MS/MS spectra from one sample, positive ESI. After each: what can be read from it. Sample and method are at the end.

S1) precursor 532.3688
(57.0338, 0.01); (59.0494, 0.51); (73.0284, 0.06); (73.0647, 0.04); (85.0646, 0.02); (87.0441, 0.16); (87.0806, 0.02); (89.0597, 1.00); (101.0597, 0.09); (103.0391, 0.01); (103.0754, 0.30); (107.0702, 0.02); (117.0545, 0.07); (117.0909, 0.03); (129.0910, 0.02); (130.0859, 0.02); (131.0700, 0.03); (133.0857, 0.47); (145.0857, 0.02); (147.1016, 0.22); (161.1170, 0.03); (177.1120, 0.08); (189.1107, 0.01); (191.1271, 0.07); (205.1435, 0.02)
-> C24H54NO11+; most likely C24H50O11 as [M+NH4]+. No structure assigned. Likely class: Organooxygen compounds. RT 2.9 min.
Annotated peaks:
- 191.1271: C9H19O4+
- 177.1120: C8H17O4+
- 147.1016: C7H15O3+
- 133.0857: C6H13O3+
- 117.0545: C5H9O3+
- 103.0754: C5H11O2+
- 101.0597: C5H9O2+
- 89.0597: C4H9O2+
- 87.0441: C4H7O2+
- 73.0284: C3H5O2+
- 59.0494: C3H7O+
Possible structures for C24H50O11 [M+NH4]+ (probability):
- COCCOCCOCCOCCOCCOCCOCCOCCOCCOCCOC(C)C: 0.17
- not listed: 0.83

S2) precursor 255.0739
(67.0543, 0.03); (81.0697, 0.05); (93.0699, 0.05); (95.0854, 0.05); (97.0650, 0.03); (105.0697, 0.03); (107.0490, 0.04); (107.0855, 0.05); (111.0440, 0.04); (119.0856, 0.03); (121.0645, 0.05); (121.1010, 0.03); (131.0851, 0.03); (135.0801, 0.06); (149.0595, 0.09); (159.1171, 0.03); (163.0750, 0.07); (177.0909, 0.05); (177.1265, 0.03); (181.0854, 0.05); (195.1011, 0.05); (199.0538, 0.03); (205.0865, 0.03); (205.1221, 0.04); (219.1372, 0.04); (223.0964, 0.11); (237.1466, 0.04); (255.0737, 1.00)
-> The ion is C12H12N2NaO3+. This ion alone may not settle the call. RT 2.9 min.
Annotated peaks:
- 255.0737: C12H12N2NaO3+ precursor
- 181.0854: C11H12NNa+•
- 163.0750: C10H11O2+
- 149.0595: C9H9O2+
- 135.0801: C9H11O+
- 131.0851: C10H11+
- 121.0645: C8H9O+
- 119.0856: C9H11+
- 111.0440: C6H7O2+
- 107.0855: C8H11+
- 107.0490: C7H7O+
- 105.0697: C8H9+
- 97.0650: C6H9O+
- 93.0699: C7H9+
- 81.0697: C6H9+
- 67.0543: C5H7+

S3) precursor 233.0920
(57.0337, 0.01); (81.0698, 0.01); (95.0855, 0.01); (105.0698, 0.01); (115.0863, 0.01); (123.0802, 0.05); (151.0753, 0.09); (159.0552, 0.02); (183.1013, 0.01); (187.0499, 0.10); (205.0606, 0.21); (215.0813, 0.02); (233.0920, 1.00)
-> [M+H]+ of C12H12N2O3, probably nalidixic acid, CCn1cc(C(=O)O)c(=O)c2ccc(C)nc21. RT 2.9 min.
Annotated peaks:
- 233.0920: C12H13N2O3+ precursor
- 215.0813: C12H11N2O2+
- 205.0606: C10H9N2O3+
- 187.0499: C10H7N2O2+
- 159.0552: C9H7N2O+
- 151.0753: C9H11O2+
- 123.0802: C8H11O+
- 105.0698: C8H9+
Possible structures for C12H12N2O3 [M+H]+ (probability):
- nalidixic acid, CCn1cc(C(=O)O)c(=O)c2ccc(C)nc21: 0.84
- 1-ethyl-7-methyl-4-oxo-1,8-naphthyridine-2-carboxylic acid, CCn1c(C(=O)O)cc(=O)c2ccc(C)nc21: 0.07
- not listed: 0.09

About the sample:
Source given for the study: community of bacterial strains
Mass spectrometer: Q Exactive Plus
Method: Q Exactive Plus, C18, positive mode
Medium: marine broth
Extract: ethyl acetate
Setting: sponge inner cup
Material: bacterial culture ethyl acetate extract
Title: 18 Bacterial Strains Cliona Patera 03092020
